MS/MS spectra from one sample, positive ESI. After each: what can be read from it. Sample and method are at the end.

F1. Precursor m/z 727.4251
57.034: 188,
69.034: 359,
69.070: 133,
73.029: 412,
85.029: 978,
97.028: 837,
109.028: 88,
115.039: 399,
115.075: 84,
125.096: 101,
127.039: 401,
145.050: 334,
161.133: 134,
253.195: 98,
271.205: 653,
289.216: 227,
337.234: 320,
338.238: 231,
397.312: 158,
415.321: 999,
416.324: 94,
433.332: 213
Likely formula C38H62O13 ([M+H]+, ion C38H63O13+). (p = 0.79). tR 5.5 min.
Assigned peaks: 57.034 C3H5O+ | 69.034 C4H5O+ | 69.070 C5H9+ | 73.029 C3H5O2+ | 85.029 C4H5O2+ | 97.028 C5H5O2+ | 109.028 C6H5O2+ | 115.039 C5H7O3+ | 115.075 C6H11O2+ | 125.096 C8H13O+ | 127.039 C6H7O3+ | 145.050 C6H9O4+ | 161.133 C12H17+ | 253.195 C19H25+ | 271.205 C19H27O+ | 289.216 C19H29O2+ | 397.312 C27H41O2+ | 415.321 C27H43O3+ | 433.332 C27H45O4+
Chance of each structure for C38H62O13 [M+H]+: CC1CCC2(OC1)OC1CC3C4CCC5CC(OC6OC(COC7OCC(O)C(O)C7O)C(O)C(O)C6O)CCC5(C)C4CCC3(C)C1(O)C2C: 0.14 | CC1CCC2(OC1)OC1CC3C4CCC5CC(OC6OC(COC7OCC(O)C(O)C7O)C(O)C(O)C6O)C(O)CC5(C)C4CCC3(C)C1C2C: 0.05 | CC1CCC2(OC1)OC1CC3C(CCC4C3CCC3CC(OC5OC(CO)C(O)C(O)C5OC5OC(CO)C(O)C(O)C5O)CCC34C)C1C2C: 0.04 | none of these: 0.77

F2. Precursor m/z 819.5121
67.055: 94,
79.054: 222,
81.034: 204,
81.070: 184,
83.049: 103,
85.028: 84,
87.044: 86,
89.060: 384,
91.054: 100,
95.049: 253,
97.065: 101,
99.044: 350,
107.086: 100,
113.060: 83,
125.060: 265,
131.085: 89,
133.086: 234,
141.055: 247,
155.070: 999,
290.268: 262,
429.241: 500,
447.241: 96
Tentative composition C42H75O15+. (p = 0.56). tR 5.4 min.
Assigned peaks: 67.055 C5H7+ | 79.054 C6H7+ | 81.034 C5H5O+ | 81.070 C6H9+ | 83.049 C5H7O+ | 85.028 C4H5O2+ | 87.044 C4H7O2+ | 89.060 C4H9O2+ | 91.054 C7H7+ | 95.049 C6H7O+ | 97.065 C6H9O+ | 99.044 C5H7O2+ | 107.086 C8H11+ | 113.060 C6H9O2+ | 125.060 C7H9O2+ | 131.085 C10H11+ | 141.055 C7H9O3+ | 155.070 C8H11O3+ | 429.241 C29H33O3+ | 447.241 C18H39O12+
Chance of each structure for C42H74O15 [M+H]+: Roselipin 2B, CCC(C)CC(C)CC(C)C(OC1OC(COC(C)=O)C(O)C(O)C1O)C(C)C=C(C)C(O)C(C)C=C(C)C(O)C(C)C=C(C)C(=O)OCC(O)C(O)C(O)CO: 0.35 | none of these: 0.65

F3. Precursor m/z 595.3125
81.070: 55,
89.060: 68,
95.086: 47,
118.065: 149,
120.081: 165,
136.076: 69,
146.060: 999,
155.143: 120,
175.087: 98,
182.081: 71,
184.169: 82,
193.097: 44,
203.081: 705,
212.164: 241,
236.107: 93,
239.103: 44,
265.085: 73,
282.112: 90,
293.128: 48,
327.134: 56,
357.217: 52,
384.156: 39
Small ions: 120.081 C8H10N+, 118.065 C8H8N+, 89.060 C4H9O2+, 81.070 C6H9+. Often a marker: 120.081 (phenylalanine immonium); isomers are possible. tR 5.5 min.

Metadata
Sample origin: Homo sapiens
Acquired on: Q Exactive
Study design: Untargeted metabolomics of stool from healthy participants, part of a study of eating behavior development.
Sample: method: C18 RP-UHPLC, Q Exactive, positive mode; clinical group: healthy; material: stool; extract: ethanol-water (9:1)
Study: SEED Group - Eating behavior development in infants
